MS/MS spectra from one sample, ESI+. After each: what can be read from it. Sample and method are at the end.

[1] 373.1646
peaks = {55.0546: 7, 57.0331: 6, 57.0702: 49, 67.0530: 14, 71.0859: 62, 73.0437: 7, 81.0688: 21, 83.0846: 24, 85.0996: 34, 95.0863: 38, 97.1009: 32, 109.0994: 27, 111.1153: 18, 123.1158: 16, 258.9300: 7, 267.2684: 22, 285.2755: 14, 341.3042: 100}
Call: Low-mass fragments fit 123.1158 C9H15+, 97.1009 C7H13+, 95.0863 C7H11+, 83.0846 C6H11+, 81.0688 C6H9+, 71.0859 C5H11+, 57.0702 C4H9+, 57.0331 C3H5O+, 55.0546 C4H7+. Elutes at 24.5 min.

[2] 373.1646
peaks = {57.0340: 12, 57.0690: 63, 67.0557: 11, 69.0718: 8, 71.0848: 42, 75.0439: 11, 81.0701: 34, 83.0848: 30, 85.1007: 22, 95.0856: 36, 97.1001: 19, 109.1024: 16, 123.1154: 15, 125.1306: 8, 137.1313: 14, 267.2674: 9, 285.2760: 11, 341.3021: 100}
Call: Low-mass fragments fit 137.1313 C10H17+, 97.1001 C7H13+, 95.0856 C7H11+, 85.1007 C6H13+, 83.0848 C6H11+, 81.0701 C6H9+, 75.0439 C3H7O2+, 71.0848 C5H11+, 57.0690 C4H9+, 57.0340 C3H5O+. Elutes at 24.8 min.

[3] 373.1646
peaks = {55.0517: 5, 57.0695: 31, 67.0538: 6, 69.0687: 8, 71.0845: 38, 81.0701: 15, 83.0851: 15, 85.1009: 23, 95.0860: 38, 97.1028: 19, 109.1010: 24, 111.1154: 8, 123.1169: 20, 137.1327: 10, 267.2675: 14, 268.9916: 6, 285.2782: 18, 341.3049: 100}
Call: Low-mass fragments fit 137.1327 C10H17+, 123.1169 C9H15+, 109.1010 C8H13+, 95.0860 C7H11+, 85.1009 C6H13+, 83.0851 C6H11+, 81.0701 C6H9+, 71.0845 C5H11+, 69.0687 C5H9+, 67.0538 C5H7+, 57.0695 C4H9+. Elutes at 24.9 min.

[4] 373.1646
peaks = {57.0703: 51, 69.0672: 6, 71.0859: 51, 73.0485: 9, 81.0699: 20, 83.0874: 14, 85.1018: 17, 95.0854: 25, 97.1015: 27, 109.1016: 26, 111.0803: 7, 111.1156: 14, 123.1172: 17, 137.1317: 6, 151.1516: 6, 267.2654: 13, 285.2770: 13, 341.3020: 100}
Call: Low-mass fragments fit 137.1317 C10H17+, 123.1172 C9H15+, 111.1156 C8H15+, 109.1016 C8H13+, 97.1015 C7H13+, 95.0854 C7H11+, 85.1018 C6H13+, 81.0699 C6H9+, 71.0859 C5H11+, 57.0703 C4H9+. Elutes at 24.4 min.

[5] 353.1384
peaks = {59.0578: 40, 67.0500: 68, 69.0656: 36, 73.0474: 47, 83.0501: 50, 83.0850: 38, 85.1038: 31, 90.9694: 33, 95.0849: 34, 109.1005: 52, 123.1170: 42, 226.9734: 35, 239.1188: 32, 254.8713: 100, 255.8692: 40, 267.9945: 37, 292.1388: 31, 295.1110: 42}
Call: Low-mass fragments fit 123.1170 C9H15+, 109.1005 C8H13+, 95.0849 C7H11+, 83.0850 C6H11+. Elutes at 24.7 min.

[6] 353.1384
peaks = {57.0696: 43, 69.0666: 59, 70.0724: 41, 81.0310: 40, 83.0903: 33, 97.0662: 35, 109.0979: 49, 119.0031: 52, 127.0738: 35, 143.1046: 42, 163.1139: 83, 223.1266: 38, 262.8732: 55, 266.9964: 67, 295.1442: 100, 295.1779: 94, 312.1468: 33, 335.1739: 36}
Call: Low-mass fragments fit 57.0696 C4H9+. Elutes at 24.8 min.

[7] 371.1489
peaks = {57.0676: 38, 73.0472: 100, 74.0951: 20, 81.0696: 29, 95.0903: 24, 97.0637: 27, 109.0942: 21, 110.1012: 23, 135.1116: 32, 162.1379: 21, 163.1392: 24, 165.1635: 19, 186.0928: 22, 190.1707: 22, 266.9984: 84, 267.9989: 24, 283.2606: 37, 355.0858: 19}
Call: Low-mass fragments fit 165.1635 C12H21+, 135.1116 C5H15N2O2+, 81.0696 C6H9+. Elutes at 24.6 min.

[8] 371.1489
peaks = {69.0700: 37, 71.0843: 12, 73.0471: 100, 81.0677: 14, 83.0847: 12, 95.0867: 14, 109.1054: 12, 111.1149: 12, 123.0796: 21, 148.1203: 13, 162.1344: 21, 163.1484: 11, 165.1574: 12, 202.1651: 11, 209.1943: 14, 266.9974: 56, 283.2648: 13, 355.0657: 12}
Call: Low-mass fragments fit 163.1484 C12H19+, 83.0847 C6H11+, 69.0700 C5H9+. Elutes at 24.8 min.

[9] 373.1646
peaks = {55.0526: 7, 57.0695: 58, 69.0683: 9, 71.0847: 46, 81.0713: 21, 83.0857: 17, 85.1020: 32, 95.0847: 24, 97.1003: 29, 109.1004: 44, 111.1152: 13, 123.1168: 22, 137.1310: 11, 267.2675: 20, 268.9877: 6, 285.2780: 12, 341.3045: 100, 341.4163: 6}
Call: Low-mass fragments fit 123.1168 C9H15+, 109.1004 C8H13+, 97.1003 C7H13+, 95.0847 C7H11+, 83.0857 C6H11+, 71.0847 C5H11+, 57.0695 C4H9+. Elutes at 24.8 min.

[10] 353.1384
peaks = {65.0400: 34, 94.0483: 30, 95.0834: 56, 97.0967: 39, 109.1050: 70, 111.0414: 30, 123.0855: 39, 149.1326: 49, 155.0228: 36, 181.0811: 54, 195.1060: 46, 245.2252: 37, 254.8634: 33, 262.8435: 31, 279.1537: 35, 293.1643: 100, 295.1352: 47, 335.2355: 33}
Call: Low-mass fragments fit 149.1326 C11H17+. Elutes at 24.7 min.

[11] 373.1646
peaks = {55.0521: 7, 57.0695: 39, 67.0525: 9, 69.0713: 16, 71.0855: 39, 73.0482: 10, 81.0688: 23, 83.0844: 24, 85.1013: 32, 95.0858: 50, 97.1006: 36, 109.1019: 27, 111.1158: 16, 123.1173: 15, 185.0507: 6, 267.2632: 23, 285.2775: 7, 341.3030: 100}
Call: Low-mass fragments fit 123.1173 C9H15+, 111.1158 C8H15+, 109.1019 C8H13+, 97.1006 C7H13+, 95.0858 C7H11+, 85.1013 C6H13+, 83.0844 C6H11+, 81.0688 C6H9+, 71.0855 C5H11+, 57.0695 C4H9+. Elutes at 24.7 min.

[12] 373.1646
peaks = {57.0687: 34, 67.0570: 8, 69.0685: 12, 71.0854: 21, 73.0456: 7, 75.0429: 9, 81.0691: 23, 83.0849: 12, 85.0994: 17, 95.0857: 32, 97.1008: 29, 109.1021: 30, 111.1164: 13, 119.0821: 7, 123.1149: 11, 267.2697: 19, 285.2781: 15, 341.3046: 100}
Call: Low-mass fragments fit 111.1164 C8H15+, 97.1008 C7H13+, 95.0857 C7H11+, 83.0849 C6H11+, 81.0691 C6H9+, 75.0429 C3H7O2+, 71.0854 C5H11+, 57.0687 C4H9+. Elutes at 24.5 min.

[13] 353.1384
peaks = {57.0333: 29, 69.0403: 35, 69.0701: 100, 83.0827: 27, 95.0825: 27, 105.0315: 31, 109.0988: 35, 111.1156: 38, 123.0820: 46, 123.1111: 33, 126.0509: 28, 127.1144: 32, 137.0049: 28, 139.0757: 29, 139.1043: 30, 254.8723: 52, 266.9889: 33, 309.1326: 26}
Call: Low-mass fragments fit 139.0757 C8H11O2+, 111.1156 C8H15+, 69.0701 C5H9+, 57.0333 C3H5O+. Elutes at 24.8 min.

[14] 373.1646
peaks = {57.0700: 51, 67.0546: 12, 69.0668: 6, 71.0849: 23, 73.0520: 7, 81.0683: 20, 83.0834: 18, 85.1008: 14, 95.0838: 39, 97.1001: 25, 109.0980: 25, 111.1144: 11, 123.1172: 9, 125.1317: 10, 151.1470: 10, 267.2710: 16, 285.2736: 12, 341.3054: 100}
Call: Low-mass fragments fit 151.1470 C11H19+, 125.1317 C9H17+, 123.1172 C9H15+, 97.1001 C7H13+, 85.1008 C6H13+, 71.0849 C5H11+, 67.0546 C5H7+, 57.0700 C4H9+. Elutes at 24.6 min.

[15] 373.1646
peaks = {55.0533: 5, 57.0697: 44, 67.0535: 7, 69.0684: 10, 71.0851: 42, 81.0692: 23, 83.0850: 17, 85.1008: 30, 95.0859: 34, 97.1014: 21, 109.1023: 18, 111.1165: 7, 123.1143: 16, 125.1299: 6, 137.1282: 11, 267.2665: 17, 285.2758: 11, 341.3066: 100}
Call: Low-mass fragments fit 111.1165 C8H15+, 97.1014 C7H13+, 95.0859 C7H11+, 85.1008 C6H13+, 83.0850 C6H11+, 81.0692 C6H9+, 71.0851 C5H11+, 67.0535 C5H7+, 57.0697 C4H9+, 55.0533 C4H7+. Elutes at 24.6 min.

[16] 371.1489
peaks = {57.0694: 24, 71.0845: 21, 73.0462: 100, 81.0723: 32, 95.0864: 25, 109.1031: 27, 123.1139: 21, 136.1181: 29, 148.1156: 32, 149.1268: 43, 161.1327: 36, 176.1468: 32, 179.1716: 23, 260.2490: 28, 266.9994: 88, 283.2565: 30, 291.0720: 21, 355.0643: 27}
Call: Low-mass fragments fit 161.1327 C12H17+, 71.0845 C5H11+, 57.0694 C4H9+. Elutes at 24.7 min.

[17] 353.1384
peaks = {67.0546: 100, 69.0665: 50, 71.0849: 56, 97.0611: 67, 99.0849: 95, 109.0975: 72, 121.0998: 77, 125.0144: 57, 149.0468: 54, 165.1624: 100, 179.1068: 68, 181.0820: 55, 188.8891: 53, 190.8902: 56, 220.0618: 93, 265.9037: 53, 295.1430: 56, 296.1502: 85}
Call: Ion formula probably C21H21O5+. Much of the strong signal is not assigned to this ion. Elutes at 24.4 min.

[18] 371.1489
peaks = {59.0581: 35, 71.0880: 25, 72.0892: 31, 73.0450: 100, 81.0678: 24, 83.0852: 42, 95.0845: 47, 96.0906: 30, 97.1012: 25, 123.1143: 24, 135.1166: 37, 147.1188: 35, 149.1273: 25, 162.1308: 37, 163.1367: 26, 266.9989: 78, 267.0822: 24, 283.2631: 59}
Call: Low-mass fragments fit 149.1273 C6H17N2O2+, 135.1166 C10H15+, 97.1012 C7H13+, 95.0845 C7H11+, 83.0852 C6H11+. Elutes at 24.6 min.

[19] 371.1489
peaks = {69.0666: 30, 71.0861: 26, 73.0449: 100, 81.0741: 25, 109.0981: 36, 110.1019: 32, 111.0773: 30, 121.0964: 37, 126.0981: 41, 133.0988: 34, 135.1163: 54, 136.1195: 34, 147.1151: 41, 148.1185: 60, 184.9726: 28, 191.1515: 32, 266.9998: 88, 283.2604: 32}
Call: Ion formula probably C21H23O6+. Much of the strong signal is not assigned to this ion. Elutes at 24.3 min.

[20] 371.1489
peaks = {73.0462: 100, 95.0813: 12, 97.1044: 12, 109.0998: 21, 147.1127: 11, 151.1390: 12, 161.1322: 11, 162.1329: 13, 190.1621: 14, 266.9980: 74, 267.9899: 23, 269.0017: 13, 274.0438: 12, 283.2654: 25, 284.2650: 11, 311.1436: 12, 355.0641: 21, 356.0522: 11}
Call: Low-mass fragments fit 161.1322 C12H17+. Elutes at 24.9 min.

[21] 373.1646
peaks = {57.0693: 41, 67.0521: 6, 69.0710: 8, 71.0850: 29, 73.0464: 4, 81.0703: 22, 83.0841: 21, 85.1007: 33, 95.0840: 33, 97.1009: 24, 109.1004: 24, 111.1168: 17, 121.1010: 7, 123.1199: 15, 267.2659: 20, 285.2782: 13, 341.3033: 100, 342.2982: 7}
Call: Low-mass fragments fit 121.1010 C9H13+, 111.1168 C8H15+, 109.1004 C8H13+, 97.1009 C7H13+, 85.1007 C6H13+, 81.0703 C6H9+, 71.0850 C5H11+, 57.0693 C4H9+. Elutes at 24.4 min.

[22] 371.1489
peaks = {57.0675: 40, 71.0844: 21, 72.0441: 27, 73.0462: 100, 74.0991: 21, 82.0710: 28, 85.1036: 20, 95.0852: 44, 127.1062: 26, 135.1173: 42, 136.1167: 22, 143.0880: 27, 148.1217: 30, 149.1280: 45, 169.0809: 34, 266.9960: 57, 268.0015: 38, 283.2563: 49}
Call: Low-mass fragments fit 149.1280 C6H17N2O2+, 135.1173 C10H15+, 95.0852 C7H11+, 72.0441 C3H6NO+, 71.0844 C5H11+. Elutes at 24.5 min.

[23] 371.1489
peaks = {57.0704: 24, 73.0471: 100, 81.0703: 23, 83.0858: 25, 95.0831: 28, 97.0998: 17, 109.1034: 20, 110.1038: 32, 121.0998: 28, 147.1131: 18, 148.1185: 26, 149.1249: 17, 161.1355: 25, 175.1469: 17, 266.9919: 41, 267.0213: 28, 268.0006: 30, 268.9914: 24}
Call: Low-mass fragments fit 83.0858 C6H11+, 81.0703 C6H9+, 57.0704 C4H9+. Elutes at 24.8 min.

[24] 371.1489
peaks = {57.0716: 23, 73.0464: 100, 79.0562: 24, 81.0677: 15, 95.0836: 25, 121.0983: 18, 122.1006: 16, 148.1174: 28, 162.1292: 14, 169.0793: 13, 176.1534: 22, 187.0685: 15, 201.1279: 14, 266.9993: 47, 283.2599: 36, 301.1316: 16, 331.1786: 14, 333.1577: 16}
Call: Not annotated. Elutes at 24.4 min.

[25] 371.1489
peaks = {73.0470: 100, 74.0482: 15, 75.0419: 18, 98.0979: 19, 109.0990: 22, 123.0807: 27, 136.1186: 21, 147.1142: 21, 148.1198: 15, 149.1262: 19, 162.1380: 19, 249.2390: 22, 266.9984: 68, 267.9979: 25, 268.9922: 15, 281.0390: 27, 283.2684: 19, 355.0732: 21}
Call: Low-mass fragments fit 123.0807 C8H11O+. Elutes at 24.9 min.

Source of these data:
Organism: Homo sapiens
Instrument: 6520 Quadrupole Time-of-Flight LC/MS
Preparation in this study: Curcumin incubated with human liver microsomes in vitro; analysed by LC-QTOF MS on an Agilent 6520.
Study design: In vitro metabolism of curcumin by human liver microsomes, analysed by LC-MS to detect curcumin metabolites.
Sample metadata: treatment: curcumin; material: human liver microsomes; setting: in vitro incubation
Title: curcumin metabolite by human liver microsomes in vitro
